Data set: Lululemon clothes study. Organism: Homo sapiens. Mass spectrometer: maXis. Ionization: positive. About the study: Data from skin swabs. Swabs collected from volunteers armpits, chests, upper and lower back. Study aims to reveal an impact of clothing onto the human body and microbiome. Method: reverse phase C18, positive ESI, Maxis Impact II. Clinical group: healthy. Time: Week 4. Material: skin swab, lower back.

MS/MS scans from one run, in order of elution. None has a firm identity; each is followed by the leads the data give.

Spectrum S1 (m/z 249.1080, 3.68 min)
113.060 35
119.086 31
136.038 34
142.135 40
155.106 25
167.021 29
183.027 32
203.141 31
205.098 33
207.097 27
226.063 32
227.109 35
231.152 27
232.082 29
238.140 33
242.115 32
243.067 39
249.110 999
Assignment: Composition C12H18NaO4+; not identified further. Another ion of the same compound would help confirm this.

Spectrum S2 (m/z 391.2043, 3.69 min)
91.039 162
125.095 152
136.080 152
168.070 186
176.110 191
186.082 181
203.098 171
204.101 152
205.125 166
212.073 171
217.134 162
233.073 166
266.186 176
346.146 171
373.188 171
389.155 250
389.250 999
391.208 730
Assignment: Losses from the precursor: C2H7N to 346.146. No confident formula. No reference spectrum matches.

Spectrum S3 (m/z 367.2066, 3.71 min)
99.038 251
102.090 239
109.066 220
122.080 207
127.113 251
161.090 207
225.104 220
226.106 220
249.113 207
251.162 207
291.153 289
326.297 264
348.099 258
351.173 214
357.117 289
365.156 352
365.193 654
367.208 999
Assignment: Small ions: 161.090 C6H13N2O3+, 122.080 C4H12NO3+, 109.066 C7H9O+. No confident formula. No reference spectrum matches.

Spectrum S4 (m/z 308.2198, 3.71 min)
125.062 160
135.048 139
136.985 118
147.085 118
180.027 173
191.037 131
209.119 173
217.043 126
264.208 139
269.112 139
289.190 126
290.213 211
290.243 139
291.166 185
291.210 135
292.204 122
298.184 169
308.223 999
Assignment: Tentative composition C18H30NO3+. This scan alone may not settle the call.

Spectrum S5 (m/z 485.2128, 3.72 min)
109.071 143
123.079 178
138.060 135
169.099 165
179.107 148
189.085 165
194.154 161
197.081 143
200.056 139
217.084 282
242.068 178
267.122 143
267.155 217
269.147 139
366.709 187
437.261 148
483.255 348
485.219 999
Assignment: Tentative composition C25H34NaO8+. Another ion of the same compound would help confirm this.

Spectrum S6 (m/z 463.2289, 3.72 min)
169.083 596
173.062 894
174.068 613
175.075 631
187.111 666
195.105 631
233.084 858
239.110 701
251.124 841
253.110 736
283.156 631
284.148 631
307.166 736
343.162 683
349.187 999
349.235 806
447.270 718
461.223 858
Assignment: Tentative composition C25H35O8+. This scan alone may not settle the call. Some main peaks are unassigned, so the spectrum may be mixed.

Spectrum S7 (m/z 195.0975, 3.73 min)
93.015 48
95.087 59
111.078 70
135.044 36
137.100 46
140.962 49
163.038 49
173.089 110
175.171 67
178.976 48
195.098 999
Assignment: Composition C9H16NaO3+; not identified further. Another ion of the same compound would help confirm this.

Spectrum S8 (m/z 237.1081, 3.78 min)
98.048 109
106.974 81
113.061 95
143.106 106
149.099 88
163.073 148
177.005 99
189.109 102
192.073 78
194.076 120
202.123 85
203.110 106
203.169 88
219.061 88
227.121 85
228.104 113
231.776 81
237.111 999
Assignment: Tentative composition C11H18NaO4+. Another ion of the same compound would help confirm this.

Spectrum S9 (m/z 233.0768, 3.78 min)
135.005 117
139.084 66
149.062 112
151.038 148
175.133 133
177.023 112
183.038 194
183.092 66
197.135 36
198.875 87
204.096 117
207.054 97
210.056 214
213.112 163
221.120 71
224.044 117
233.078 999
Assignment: Tentative composition C11H14NaO4+. Another ion of the same compound would help confirm this.

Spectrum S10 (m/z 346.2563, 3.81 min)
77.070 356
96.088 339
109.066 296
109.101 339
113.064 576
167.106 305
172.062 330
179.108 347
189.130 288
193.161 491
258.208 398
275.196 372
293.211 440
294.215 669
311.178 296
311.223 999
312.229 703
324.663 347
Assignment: Tentative composition C18H36NO5+. This scan alone may not settle the call. Some main peaks are unassigned, so the spectrum may be mixed.

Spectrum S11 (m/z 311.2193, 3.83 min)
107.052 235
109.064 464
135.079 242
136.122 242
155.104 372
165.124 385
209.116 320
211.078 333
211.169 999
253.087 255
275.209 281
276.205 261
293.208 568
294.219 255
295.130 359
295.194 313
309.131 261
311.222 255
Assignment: Composition C18H31O4+; not identified further. This scan alone may not settle the call. Some main peaks are unassigned, so the spectrum may be mixed.

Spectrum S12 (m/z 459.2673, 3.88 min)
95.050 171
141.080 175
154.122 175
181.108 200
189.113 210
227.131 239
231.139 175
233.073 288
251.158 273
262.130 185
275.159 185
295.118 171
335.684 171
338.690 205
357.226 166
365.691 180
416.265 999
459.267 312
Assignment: Losses from the precursor: HNCO to 416.265. Candidate ion formulas, none certain: C22H39N2O8+, score 0.25. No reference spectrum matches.

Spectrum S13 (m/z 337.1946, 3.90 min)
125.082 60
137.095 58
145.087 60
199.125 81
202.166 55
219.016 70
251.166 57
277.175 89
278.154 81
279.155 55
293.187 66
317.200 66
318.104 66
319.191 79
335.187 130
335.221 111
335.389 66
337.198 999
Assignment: Tentative composition C15H25N6O3+. This scan alone may not settle the call.

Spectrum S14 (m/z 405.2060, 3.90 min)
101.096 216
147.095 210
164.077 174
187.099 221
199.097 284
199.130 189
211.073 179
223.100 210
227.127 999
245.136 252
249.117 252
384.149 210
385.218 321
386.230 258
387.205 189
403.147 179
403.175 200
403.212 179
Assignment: No confident formula. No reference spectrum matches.

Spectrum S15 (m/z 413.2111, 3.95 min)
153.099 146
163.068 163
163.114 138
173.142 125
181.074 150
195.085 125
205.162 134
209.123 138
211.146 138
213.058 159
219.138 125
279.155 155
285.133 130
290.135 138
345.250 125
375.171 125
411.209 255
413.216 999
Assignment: Tentative composition C19H34NaO8+. Another ion of the same compound would help confirm this.
